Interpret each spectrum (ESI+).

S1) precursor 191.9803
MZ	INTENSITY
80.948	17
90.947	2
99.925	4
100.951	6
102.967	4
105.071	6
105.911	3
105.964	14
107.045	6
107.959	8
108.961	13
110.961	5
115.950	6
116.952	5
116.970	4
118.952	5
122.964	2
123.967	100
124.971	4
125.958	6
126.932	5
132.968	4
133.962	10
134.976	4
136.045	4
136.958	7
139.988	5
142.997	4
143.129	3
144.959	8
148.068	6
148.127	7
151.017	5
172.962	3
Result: Tentative formulas, best first: C5H6NO3S2+ (40% of fragment height). Retention 9.8 min.

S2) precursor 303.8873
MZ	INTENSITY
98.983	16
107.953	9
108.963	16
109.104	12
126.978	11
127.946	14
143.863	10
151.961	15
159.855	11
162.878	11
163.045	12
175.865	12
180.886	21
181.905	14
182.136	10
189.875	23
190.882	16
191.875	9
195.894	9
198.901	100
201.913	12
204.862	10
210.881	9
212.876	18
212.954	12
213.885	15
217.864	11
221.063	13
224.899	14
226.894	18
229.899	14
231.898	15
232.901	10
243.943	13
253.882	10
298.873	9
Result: Tentative formulas, best first: C4H5Cl2KNO6S+ (59% of fragment height). Top candidate: [M+K]+ of C4H5Cl2NO6S. If C4H5Cl2KNO6S+: main product ions: 232.901 C2H4Cl2KO6+, 231.898 C2H5Cl2KNO3S+, 226.894 C3H2Cl2KO5+, 212.876 C2Cl2KO5+, 210.881 C3H2Cl2KO2S+, 198.901 C4HCl2O3S+, 180.886 C2Cl2KO3+, 108.963 C3H3Cl2+. Retention 10.3 min.

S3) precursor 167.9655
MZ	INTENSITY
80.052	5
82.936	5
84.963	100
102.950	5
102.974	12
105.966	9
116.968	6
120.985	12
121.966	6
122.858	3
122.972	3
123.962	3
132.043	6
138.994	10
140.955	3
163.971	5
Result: Reads as inorganic or metal-containing ion. Retention 10.5 min.

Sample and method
The study covers: Mus musculus, Leishmania major
Instrument: maXis
Project: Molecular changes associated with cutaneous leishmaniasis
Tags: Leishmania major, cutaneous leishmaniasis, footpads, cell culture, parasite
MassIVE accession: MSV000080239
